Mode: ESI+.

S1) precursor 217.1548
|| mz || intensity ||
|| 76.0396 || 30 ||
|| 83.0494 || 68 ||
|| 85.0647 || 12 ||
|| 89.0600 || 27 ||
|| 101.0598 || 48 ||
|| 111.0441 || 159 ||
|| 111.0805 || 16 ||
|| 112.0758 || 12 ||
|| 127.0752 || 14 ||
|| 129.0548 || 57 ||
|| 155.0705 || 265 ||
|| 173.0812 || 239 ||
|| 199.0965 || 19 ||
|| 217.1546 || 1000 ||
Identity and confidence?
Best ion formula, uncertain: C10H21N2O3+. This spectrum alone may not be enough to confirm it. tR 1.0 min.

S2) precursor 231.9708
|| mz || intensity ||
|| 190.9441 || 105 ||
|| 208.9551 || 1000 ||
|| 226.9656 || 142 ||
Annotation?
Reads as inorganic or metal-containing ion. (p = 0.80). tR 0.6 min.

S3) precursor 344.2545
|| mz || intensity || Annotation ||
|| 83.0857 || 121 || C6H11+ ||
|| 86.0966 || 73 || C5H12N+ ||
|| 89.0598 || 900 ||  ||
|| 100.0394 || 384 || C4H6NO2+ ||
|| 100.0759 || 72 || C5H10NO+ ||
|| 100.1122 || 185 || C6H14N+ ||
|| 111.0442 || 100 || C6H7O2+ ||
|| 114.0915 || 595 || C6H12NO+ ||
|| 128.0707 || 154 || C6H10NO2+ ||
|| 133.0860 || 644 ||  ||
|| 177.1125 || 150 ||  ||
|| 182.0821 || 124 || C9H12NO3+ ||
|| 182.1177 || 1000 || C10H16NO2+ ||
|| 182.1531 || 117 ||  ||
|| 196.1336 || 100 || C11H18NO2+ ||
|| 199.1445 || 136 || C10H19N2O2+ ||
|| 200.1282 || 243 || C10H18NO3+ ||
|| 210.1491 || 344 || C12H20NO2+ ||
|| 214.1435 || 137 || C11H20NO3+ ||
|| 217.1551 || 125 || C10H21N2O3+ ||
|| 227.1759 || 69 || C12H23N2O2+ ||
|| 241.1549 || 154 || C12H21N2O3+ ||
|| 244.2024 || 143 || C12H26N3O2+ ||
|| 263.0904 || 91 ||  ||
|| 281.1031 || 73 ||  ||
|| 281.1862 || 64 || C15H25N2O3+ (loss of C2H9NO) ||
|| 291.1227 || 96 ||  ||
|| 309.1012 || 162 ||  ||
|| 309.1346 || 84 ||  ||
|| 309.1812 || 448 ||  ||
|| 326.1231 || 73 ||  ||
|| 326.2089 || 338 ||  ||
|| 326.2444 || 62 || C17H32N3O3+ (loss of H2O) ||
|| 327.1088 || 96 ||  ||
|| 327.1949 || 624 ||  ||
|| 344.2560 || 190 || C17H34N3O4+ (precursor) ||
What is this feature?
Likely formula C17H33N3O4 ([M+H]+, ion C17H34N3O4+). Class: Fatty Acyls. This scan alone may not settle the call. (p = 0.84). tR 3.4 min.

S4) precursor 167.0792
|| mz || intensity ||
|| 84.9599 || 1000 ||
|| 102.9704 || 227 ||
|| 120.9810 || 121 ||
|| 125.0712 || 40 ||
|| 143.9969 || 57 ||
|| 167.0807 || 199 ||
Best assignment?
Reads as inorganic or metal-containing ion. (p = 0.80). tR 0.9 min.

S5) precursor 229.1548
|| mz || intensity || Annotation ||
|| 85.0650 || 108 || C5H9O+ ||
|| 100.0758 || 200 || C5H10NO+ ||
|| 111.0442 || 170 || C6H7O2+ ||
|| 114.0915 || 841 || C6H12NO+ ||
|| 115.0948 || 1000 ||  ||
|| 116.0972 || 470 ||  ||
|| 128.0707 || 788 || C6H10NO2+ ||
|| 184.1332 || 64 || C10H18NO2+ (loss of CH3NO) ||
|| 212.1283 || 370 || C11H18NO3+ (loss of NH3) ||
|| 229.1553 || 63 || C11H21N2O3+ (precursor) ||
Annotation?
The ion is C11H21N2O3+. This scan alone may not settle the call. (p = 0.98). tR 2.7 min.

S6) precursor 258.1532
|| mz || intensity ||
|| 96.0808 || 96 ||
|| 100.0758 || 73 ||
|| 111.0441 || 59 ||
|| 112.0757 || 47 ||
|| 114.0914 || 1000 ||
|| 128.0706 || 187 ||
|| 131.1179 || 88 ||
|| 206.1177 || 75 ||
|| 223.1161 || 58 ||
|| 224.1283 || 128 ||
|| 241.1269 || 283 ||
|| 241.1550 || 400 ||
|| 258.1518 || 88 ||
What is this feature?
Best ion formula, uncertain: C12H21N2O4+. The selected precursor is its M+1 isotope peak. (p = 0.50). tR 2.3 min.

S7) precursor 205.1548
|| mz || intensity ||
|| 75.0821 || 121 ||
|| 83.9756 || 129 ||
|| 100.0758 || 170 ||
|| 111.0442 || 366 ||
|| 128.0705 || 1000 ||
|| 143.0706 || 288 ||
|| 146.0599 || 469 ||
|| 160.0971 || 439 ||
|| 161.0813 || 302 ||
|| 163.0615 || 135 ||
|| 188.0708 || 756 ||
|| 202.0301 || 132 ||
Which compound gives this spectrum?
Likely formula C9H17NO3 ([M+NH4]+, ion C9H21N2O3+). tR 2.7 min.

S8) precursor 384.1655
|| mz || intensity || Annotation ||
|| 99.0441 || 157 || C5H7O2+ ||
|| 111.0442 || 190 || C6H7O2+ ||
|| 161.0965 || 139 || C11H13O+ ||
|| 187.1122 || 141 || C13H15O+ ||
|| 199.1120 || 147 || C14H15O+ ||
|| 210.1490 || 457 || C12H20NO2+ ||
|| 215.1064 || 143 || C14H15O2+ ||
|| 229.1230 || 187 || C15H17O2+ ||
|| 243.1022 || 257 || C15H15O3+ ||
|| 257.1177 || 335 || C16H17O3+ ||
|| 271.0970 || 166 || C16H15O4+ ||
|| 275.1288 || 209 || C16H19O4+ ||
|| 285.1130 || 312 || C17H17O4+ (loss of CH9NO4) ||
|| 289.1089 || 190 ||  ||
|| 303.0868 || 146 || C16H15O6+ (loss of C2H11NO2) ||
|| 303.1239 || 580 || C17H19O5+ (loss of CH7NO3) ||
|| 303.1596 || 162 ||  ||
|| 313.1433 || 172 ||  ||
|| 320.1161 || 200 ||  ||
|| 321.0971 || 234 || C16H17O7+ (loss of C2H9NO) ||
|| 321.1352 || 419 ||  ||
|| 331.1180 || 644 || C18H19O6+ (loss of 2 H2O + NH3) ||
|| 331.1547 || 312 ||  ||
|| 335.1214 || 157 ||  ||
|| 337.2117 || 158 ||  ||
|| 339.1548 || 185 ||  ||
|| 349.0923 || 215 ||  ||
|| 349.1297 || 1000 ||  ||
|| 349.1662 || 208 ||  ||
|| 352.1393 || 150 || C17H22NO7+ (loss of CH4O) ||
|| 355.2232 || 171 ||  ||
|| 366.1157 || 283 ||  ||
|| 366.1587 || 254 ||  ||
|| 367.1025 || 204 ||  ||
|| 367.1408 || 873 ||  ||
|| 384.1631 || 497 || C18H26NO8+ (precursor) ||
Annotation?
The ion is C18H26NO8+. (p = 1.00). tR 4.0 min.

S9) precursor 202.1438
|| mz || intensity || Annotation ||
|| 83.0492 || 49 || C5H7O+ ||
|| 84.0445 || 107 || C4H6NO+ ||
|| 84.0811 || 14 || C5H10N+ ||
|| 85.0649 || 198 || C5H9O+ ||
|| 86.0600 || 21 || C4H8NO+ ||
|| 97.0647 || 26 || C6H9O+ ||
|| 98.0598 || 42 || C5H8NO+ ||
|| 98.0966 || 24 || C6H12N+ ||
|| 99.0442 || 151 || C5H7O2+ ||
|| 100.0756 || 46 || C5H10NO+ ||
|| 110.0602 || 66 || C6H8NO+ (loss of C4H12O2) ||
|| 111.0439 || 85 || C6H7O2+ (loss of C4H13NO) ||
|| 114.0552 || 16 || C5H8NO2+ (loss of C5H12O) ||
|| 118.0863 || 336 || C5H12NO2+ (loss of C5H8O) ||
|| 124.0757 || 24 || C7H10NO+ (loss of C3H10O2) ||
|| 124.1115 || 15 || C8H14N+ (loss of C2H6O3) ||
|| 125.0597 || 54 || C7H9O2+ (loss of C3H11NO) ||
|| 126.0550 || 93 ||  ||
|| 127.0386 || 18 ||  ||
|| 128.0706 || 119 || C6H10NO2+ (loss of C4H10O) ||
|| 138.0913 || 21 || C8H12NO+ (loss of C2H8O2) ||
|| 139.0753 || 14 || C8H11O2+ (loss of C2H9NO) ||
|| 140.0708 || 15 || C7H10NO2+ (loss of C3H10O) ||
|| 142.0866 || 86 || C7H12NO2+ (loss of C3H8O) ||
|| 143.0703 || 31 || C7H11O3+ (loss of C3H9N) ||
|| 144.1019 || 38 || C7H14NO2+ (loss of C3H6O) ||
|| 152.0706 || 25 ||  ||
|| 156.0656 || 28 ||  ||
|| 166.0865 || 35 ||  ||
|| 167.1064 || 16 || C10H15O2+ (loss of H2O + NH3) ||
|| 170.0818 || 56 ||  ||
|| 170.1171 || 19 || C9H16NO2+ (loss of CH4O) ||
|| 184.0593 || 14 ||  ||
|| 184.0966 || 42 ||  ||
|| 202.1436 || 1000 || C10H20NO3+ (precursor) ||
What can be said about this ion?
Likely formula C10H19NO3 ([M+H]+, ion C10H20NO3+). (p = 0.74). tR 1.4 min.

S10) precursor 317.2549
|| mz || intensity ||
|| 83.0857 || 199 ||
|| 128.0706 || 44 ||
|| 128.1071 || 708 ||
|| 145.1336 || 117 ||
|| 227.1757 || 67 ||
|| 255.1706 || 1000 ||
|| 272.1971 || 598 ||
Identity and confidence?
Candidate ion formulas, none certain: C15H33N4O3+ (score 0.57, explains 76%). The first would be C15H32N4O3 as [M+H]+. If C15H33N4O3+: peaks explained: 272.1971 C13H26N3O3+, 227.1757 C12H23N2O2+, 145.1336 C7H17N2O+, 128.1071 C7H14NO+, 128.0706 C6H10NO2+, 83.0857 C6H11+. Precursor loses C2H7N to 272.1971. tR 3.2 min.

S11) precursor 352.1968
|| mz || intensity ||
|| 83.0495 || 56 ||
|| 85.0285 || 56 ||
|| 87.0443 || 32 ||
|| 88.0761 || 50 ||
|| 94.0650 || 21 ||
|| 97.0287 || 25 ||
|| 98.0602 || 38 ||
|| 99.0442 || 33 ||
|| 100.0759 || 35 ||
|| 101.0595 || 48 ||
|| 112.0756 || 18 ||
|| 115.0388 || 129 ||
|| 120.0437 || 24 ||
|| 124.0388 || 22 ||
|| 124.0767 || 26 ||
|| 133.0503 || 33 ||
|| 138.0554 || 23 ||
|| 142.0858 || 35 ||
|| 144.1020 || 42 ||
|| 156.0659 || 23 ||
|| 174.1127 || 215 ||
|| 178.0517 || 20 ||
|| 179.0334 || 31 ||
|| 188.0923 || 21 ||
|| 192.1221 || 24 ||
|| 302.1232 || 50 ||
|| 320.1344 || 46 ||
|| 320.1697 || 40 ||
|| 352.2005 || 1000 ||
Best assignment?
Candidate ion formulas, none certain: C15H30NO8+ (score 0.57, explains 70%). If C15H30NO8+: fragments: 320.1697 C14H26NO7+, 188.0923 C8H14NO4+, 179.0334 C9H7O4+, 174.1127 C8H16NO3+, 156.0659 C7H10NO3+, 133.0503 C5H9O4+, 115.0388 C5H7O3+, 101.0595 C5H9O2+, 99.0442 C5H7O2+, 97.0287 C5H5O2+, 87.0443 C4H7O2+, 85.0285 C4H5O2+, 83.0495 C5H7O+. Precursor loses CH4O to 320.1697. tR 1.0 min.

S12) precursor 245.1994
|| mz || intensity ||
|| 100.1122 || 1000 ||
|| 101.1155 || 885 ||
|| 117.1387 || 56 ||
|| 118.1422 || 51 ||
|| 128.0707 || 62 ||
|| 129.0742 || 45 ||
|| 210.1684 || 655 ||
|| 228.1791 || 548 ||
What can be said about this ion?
Fragments with one fitting formula: 117.1387 C6H17N2+, 100.1122 C6H14N+. tR 1.1 min.

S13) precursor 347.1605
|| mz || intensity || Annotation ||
|| 241.0978 || 155 || C14H13N2O2+ ||
|| 242.1040 || 42 ||  ||
|| 315.1342 || 1000 || C17H19N2O4+ (loss of CH4O) ||
|| 347.1609 || 518 || C18H23N2O5+ (precursor) ||
Identity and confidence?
Tentatively COc1cc(-c2nc3c(n2O)C(=O)CC(C)(C)C3)cc(OC)c1OC or a related isomer (C18H22N2O5, [M+H]+). (p = 0.51). tR 3.8 min.

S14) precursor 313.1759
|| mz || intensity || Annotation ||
|| 83.0733 || 12 ||  ||
|| 93.0701 || 13 || C7H9+ ||
|| 100.0758 || 20 || C5H10NO+ ||
|| 101.0599 || 20 || C5H9O2+ ||
|| 110.0604 || 14 || C6H8NO+ ||
|| 112.0758 || 14 || C6H10NO+ ||
|| 124.0755 || 14 || C7H10NO+ ||
|| 128.0706 || 12 || C6H10NO2+ ||
|| 130.0861 || 14 || C6H12NO2+ ||
|| 138.0550 || 15 || C7H8NO2+ ||
|| 138.0914 || 14 || C8H12NO+ ||
|| 139.0993 || 11 ||  ||
|| 152.0710 || 12 || C8H10NO2+ ||
|| 156.1020 || 30 || C8H14NO2+ ||
|| 189.0909 || 20 || C12H13O2+ ||
|| 190.0867 || 18 ||  ||
|| 206.1177 || 11 || C12H16NO2+ ||
|| 221.0923 || 17 ||  ||
|| 223.1447 || 20 || C12H19N2O2+ (loss of C3H6O3) ||
|| 225.1352 || 24 || C12H19NO3+• ||
|| 239.1399 || 23 || C12H19N2O3+ (loss of C3H6O2) ||
|| 249.1231 || 14 || C13H17N2O3+ (loss of C2H8O2) ||
|| 250.1083 || 20 || C13H16NO4+ (loss of C2H9NO) ||
|| 254.1627 || 176 || C13H22N2O3+• ||
|| 267.0969 || 27 ||  ||
|| 267.1349 || 19 || C13H19N2O4+ (loss of C2H6O) ||
|| 268.1173 || 19 || C13H18NO5+ (loss of C2H7N) ||
|| 277.1177 || 15 ||  ||
|| 278.1024 || 16 ||  ||
|| 281.1129 || 19 ||  ||
|| 295.0944 || 21 ||  ||
|| 295.1295 || 73 ||  ||
|| 295.1619 || 12 ||  ||
|| 296.1124 || 51 ||  ||
|| 298.1523 || 23 || C14H22N2O5+• ||
|| 313.1764 || 1000 || C15H25N2O5+ (precursor) ||
What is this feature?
Best ion formula, uncertain: C15H25N2O5+. (p = 0.75). tR 2.4 min.

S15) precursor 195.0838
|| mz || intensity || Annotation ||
|| 89.0598 || 75 ||  ||
|| 105.0336 || 728 || C7H5O+ (loss of C4H10S) ||
|| 133.0649 || 1000 || C9H9O+ (loss of C2H6S) ||
|| 149.0711 || 257 ||  ||
|| 163.0866 || 88 ||  ||
|| 195.0856 || 143 || C11H15OS+ (precursor) ||
Annotation?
Best ion formula, uncertain: C11H15OS+. This spectrum alone may not be enough to confirm it. (p = 0.84). tR 2.8 min.
Possible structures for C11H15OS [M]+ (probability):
- C[S+](C)CCC(=O)c1ccccc1 (in silico) 0.15
- none of these 0.85

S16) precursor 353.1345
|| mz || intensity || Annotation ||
|| 110.0612 || 75 ||  ||
|| 114.0913 || 128 || C6H12NO+ ||
|| 124.0760 || 79 || C7H10NO+ ||
|| 143.0854 || 67 || C11H11+ ||
|| 149.0593 || 63 || C9H9O2+ ||
|| 152.0705 || 86 || C8H10NO2+ ||
|| 163.0758 || 69 || C10H11O2+ ||
|| 189.0894 || 62 ||  ||
|| 201.0912 || 80 || C13H13O2+ ||
|| 204.1017 || 88 || C12H14NO2+ ||
|| 220.0963 || 68 || C12H14NO3+ ||
|| 221.0930 || 79 || C11H13N2O3+ ||
|| 232.0962 || 75 || C13H14NO3+ ||
|| 244.0998 || 67 ||  ||
|| 246.1140 || 70 ||  ||
|| 250.1068 || 72 || C13H16NO4+ ||
|| 275.1011 || 97 ||  ||
|| 289.1178 || 153 || C15H17N2O4+ (loss of CH2O2 + H2O) ||
|| 290.1061 || 74 ||  ||
|| 290.1394 || 78 ||  ||
|| 291.1369 || 105 ||  ||
|| 293.1138 || 145 || C14H17N2O5+ (loss of C2H4O2) ||
|| 303.0984 || 121 || C15H15N2O5+ (loss of CH6O2) ||
|| 307.1285 || 167 || C15H19N2O5+ (loss of CH2O2) ||
|| 308.1141 || 69 || C15H18NO6+ (loss of CH3NO) ||
|| 317.1118 || 217 ||  ||
|| 317.1459 || 65 ||  ||
|| 318.0967 || 100 || C16H16NO6+ (loss of H2O + NH3) ||
|| 318.1331 || 69 ||  ||
|| 321.1089 || 142 || C15H17N2O6+ (loss of CH4O) ||
|| 321.1461 || 74 ||  ||
|| 335.0815 || 78 ||  ||
|| 335.1236 || 1000 || C16H19N2O6+ (loss of H2O) ||
|| 335.1609 || 286 ||  ||
|| 336.1108 || 161 ||  ||
|| 353.1331 || 913 || C16H21N2O7+ (precursor) ||
Which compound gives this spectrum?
The ion is C16H21N2O7+. This scan alone may not settle the call. (p = 0.91). tR 2.8 min.

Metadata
Source given for the study: environmental samples
Acquired on: Q Exactive
Setting: coral reef
Material: reef water dissolved organic matter
Project: Moorea2021 Diel PearlJam Recharge
